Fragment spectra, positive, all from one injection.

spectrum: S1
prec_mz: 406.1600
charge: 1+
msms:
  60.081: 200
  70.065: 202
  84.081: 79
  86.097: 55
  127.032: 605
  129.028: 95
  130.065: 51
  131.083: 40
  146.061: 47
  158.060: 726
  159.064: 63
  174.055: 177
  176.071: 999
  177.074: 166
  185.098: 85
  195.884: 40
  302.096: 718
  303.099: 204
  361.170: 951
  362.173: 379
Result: Tentative composition C15H30NNaO8P+. A better scan would help confirm this. It comes off at 29 s.

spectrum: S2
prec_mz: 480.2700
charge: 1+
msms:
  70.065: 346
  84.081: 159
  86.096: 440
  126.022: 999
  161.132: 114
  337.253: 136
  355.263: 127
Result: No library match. No confident formula. Small ions: 161.132 C12H17+, 86.096 C5H12N+, 84.081 C5H10N+, 70.065 C4H8N+. It comes off at 220 s.

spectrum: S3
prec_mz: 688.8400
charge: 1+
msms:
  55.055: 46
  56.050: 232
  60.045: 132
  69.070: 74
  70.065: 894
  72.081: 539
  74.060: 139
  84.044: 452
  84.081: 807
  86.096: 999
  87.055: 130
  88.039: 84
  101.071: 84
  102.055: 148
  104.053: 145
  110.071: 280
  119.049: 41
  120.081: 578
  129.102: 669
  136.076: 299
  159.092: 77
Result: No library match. No confident formula. Small ions: 159.092 C10H11N2+, 136.076 C8H10NO+, 129.102 C6H13N2O+, 120.081 C8H10N+, 110.071 C5H8N3+, 102.055 C4H8NO2+, 101.071 C4H9N2O+, 88.039 C3H6NO2+, 87.055 C3H7N2O+, 86.096 C5H12N+, 84.081 C5H10N+, 84.044 C4H6NO+, 74.060 C3H8NO+, 72.081 C4H10N+, 70.065 C4H8N+, 69.070 C5H9+, 60.045 C2H6NO+, 56.050 C3H6N+. It comes off at 261 s.

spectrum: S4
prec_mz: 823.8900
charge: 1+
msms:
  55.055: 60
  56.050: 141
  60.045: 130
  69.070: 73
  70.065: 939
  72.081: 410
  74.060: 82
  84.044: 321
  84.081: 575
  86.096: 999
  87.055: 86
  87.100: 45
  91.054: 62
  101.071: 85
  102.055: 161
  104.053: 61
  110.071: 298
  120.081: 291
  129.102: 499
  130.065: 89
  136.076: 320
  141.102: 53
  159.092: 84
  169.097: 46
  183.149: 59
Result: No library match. No confident formula. Small ions: 159.092 C10H11N2+, 141.102 C7H13N2O+, 136.076 C8H10NO+, 130.065 C9H8N+, 129.102 C6H13N2O+, 120.081 C8H10N+, 110.071 C5H8N3+, 102.055 C4H8NO2+, 101.071 C4H9N2O+, 91.054 C7H7+, 87.055 C3H7N2O+, 86.096 C5H12N+, 84.081 C5H10N+, 84.044 C4H6NO+, 74.060 C3H8NO+, 72.081 C4H10N+, 70.065 C4H8N+, 69.070 C5H9+, 60.045 C2H6NO+, 56.050 C3H6N+, 55.055 C4H7+. It comes off at 262 s.

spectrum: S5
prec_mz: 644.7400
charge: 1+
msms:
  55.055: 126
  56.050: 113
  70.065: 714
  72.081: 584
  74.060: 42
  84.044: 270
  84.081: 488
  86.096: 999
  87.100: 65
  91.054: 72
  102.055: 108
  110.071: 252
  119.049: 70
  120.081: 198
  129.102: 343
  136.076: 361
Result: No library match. No confident formula. Small ions: 136.076 C8H10NO+, 129.102 C6H13N2O+, 120.081 C8H10N+, 110.071 C5H8N3+, 102.055 C4H8NO2+, 91.054 C7H7+, 86.096 C5H12N+, 84.081 C5H10N+, 84.044 C4H6NO+, 72.081 C4H10N+, 70.065 C4H8N+, 56.050 C3H6N+, 55.055 C4H7+. It comes off at 275 s.

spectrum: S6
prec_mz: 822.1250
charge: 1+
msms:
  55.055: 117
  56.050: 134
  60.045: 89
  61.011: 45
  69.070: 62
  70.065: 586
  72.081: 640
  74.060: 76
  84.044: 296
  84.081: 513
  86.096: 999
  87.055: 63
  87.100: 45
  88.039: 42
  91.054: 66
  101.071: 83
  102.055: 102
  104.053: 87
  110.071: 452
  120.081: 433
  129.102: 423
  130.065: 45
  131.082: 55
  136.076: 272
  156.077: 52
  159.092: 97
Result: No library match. No confident formula. Small ions: 159.092 C10H11N2+, 156.077 C6H10N3O2+, 136.076 C8H10NO+, 131.082 C5H11N2O2+, 129.102 C6H13N2O+, 120.081 C8H10N+, 110.071 C5H8N3+, 102.055 C4H8NO2+, 101.071 C4H9N2O+, 91.054 C7H7+, 87.055 C3H7N2O+, 86.096 C5H12N+, 84.081 C5H10N+, 84.044 C4H6NO+, 74.060 C3H8NO+, 72.081 C4H10N+, 70.065 C4H8N+, 69.070 C5H9+, 60.045 C2H6NO+, 56.050 C3H6N+, 55.055 C4H7+. It comes off at 282 s.

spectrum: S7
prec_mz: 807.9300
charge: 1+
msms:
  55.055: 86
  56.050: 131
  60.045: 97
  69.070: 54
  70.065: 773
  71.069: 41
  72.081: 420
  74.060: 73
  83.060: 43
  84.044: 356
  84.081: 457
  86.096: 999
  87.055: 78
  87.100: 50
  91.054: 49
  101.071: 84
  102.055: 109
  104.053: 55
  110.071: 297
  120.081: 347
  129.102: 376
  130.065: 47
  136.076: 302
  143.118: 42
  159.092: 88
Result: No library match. No confident formula. Small ions: 159.092 C10H11N2+, 136.076 C8H10NO+, 129.102 C6H13N2O+, 120.081 C8H10N+, 110.071 C5H8N3+, 102.055 C4H8NO2+, 101.071 C4H9N2O+, 87.055 C3H7N2O+, 86.096 C5H12N+, 84.081 C5H10N+, 84.044 C4H6NO+, 74.060 C3H8NO+, 72.081 C4H10N+, 70.065 C4H8N+, 69.070 C5H9+, 60.045 C2H6NO+, 56.050 C3H6N+. It comes off at 285 s.

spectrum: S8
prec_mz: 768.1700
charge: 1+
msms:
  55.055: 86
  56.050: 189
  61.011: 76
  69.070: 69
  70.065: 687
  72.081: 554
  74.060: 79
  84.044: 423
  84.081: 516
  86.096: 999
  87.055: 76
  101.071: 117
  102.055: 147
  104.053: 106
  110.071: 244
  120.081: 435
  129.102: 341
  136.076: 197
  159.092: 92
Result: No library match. No confident formula. Small ions: 159.092 C10H11N2+, 136.076 C8H10NO+, 129.102 C6H13N2O+, 120.081 C8H10N+, 110.071 C5H8N3+, 102.055 C4H8NO2+, 101.071 C4H9N2O+, 87.055 C3H7N2O+, 86.096 C5H12N+, 84.081 C5H10N+, 84.044 C4H6NO+, 74.060 C3H8NO+, 72.081 C4H10N+, 70.065 C4H8N+, 69.070 C5H9+, 55.055 C4H7+. It comes off at 308 s.

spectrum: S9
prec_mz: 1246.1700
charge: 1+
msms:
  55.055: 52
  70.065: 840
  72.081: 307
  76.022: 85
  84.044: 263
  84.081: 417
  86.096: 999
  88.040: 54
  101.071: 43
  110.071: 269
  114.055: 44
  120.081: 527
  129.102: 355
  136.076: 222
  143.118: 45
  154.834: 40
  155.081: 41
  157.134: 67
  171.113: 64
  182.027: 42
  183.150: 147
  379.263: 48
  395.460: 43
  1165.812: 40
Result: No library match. No confident formula. Small ions: 171.113 C8H15N2O2+, 157.134 C8H17N2O+, 129.102 C6H13N2O+, 120.081 C8H10N+, 110.071 C5H8N3+, 88.040 C3H6NO2+, 86.096 C5H12N+, 84.081 C5H10N+, 84.044 C4H6NO+, 72.081 C4H10N+, 70.065 C4H8N+. It comes off at 336 s.

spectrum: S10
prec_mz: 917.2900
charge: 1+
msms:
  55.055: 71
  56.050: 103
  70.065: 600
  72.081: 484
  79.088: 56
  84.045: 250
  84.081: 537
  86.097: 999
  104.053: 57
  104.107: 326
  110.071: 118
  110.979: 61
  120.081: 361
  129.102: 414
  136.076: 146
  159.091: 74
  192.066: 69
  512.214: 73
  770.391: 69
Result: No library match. No confident formula. Small ions: 159.091 C10H11N2+, 136.076 C8H10NO+, 129.102 C6H13N2O+, 120.081 C8H10N+, 110.071 C5H8N3+, 104.107 C5H14NO+, 86.097 C5H12N+, 84.081 C5H10N+, 84.045 C4H6NO+, 72.081 C4H10N+, 70.065 C4H8N+, 56.050 C3H6N+. It comes off at 357 s.

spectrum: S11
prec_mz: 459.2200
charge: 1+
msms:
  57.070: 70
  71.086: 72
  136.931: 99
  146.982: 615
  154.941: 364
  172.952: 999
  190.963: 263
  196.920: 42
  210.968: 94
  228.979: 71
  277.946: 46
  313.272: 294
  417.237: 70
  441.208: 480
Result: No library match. No confident formula. Losses from the precursor: H2O to 441.208. Small ions: 71.086 C5H11+, 57.070 C4H9+. It comes off at 385 s.

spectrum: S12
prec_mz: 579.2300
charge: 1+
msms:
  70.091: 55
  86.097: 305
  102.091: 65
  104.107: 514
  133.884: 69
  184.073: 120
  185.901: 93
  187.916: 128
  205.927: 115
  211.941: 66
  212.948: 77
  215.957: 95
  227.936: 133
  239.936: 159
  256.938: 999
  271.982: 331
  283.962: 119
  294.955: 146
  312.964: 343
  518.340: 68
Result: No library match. No confident formula. Small ions: 104.107 C5H14NO+, 102.091 C5H12NO+, 86.097 C5H12N+. It comes off at 404 s.

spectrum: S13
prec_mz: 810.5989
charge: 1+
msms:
  86.097: 415  # C5H12N+
  87.884: 62
  146.981: 158
  184.073: 999  # C5H15NO4P+
  191.822: 72
  235.958: 71
  302.155: 81
  339.663: 72
  372.015: 80
  423.002: 73
  497.960: 85
Result: Likely the lipid PC 38:4 (C46H84NO8P, [M+H]+). A better scan would help confirm this. It comes off at 440 s.

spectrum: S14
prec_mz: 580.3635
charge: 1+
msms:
  60.081: 47  # C3H10N+
  86.097: 214  # C5H12N+
  88.039: 152  # C3H6NO2+
  95.085: 44  # C7H11+
  98.984: 42  # H4O4P+
  104.107: 943  # C5H14NO+
  105.110: 169
  106.050: 41  # C3H8NO3+
  125.000: 51  # C2H6O4P+
  155.010: 42  # C3H8O5P+
  184.073: 999  # C5H15NO4P+
  185.077: 299
  186.077: 43
  395.353: 132  # C25H47O3+
Result: Tentatively the lipid LPS 22:1 (C28H54NO9P, [M+H]+). It comes off at 449 s.

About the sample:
Species: Mus musculus
Instrument: Q Exactive
Preparation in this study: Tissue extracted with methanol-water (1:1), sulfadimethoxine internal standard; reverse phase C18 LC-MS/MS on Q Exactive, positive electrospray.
This injection: method: reverse phase C18, positive ESI, Q Exactive; extract: methanol-water (1:1); material: colon
Title: ABX 3D Mouse Plates 1-16
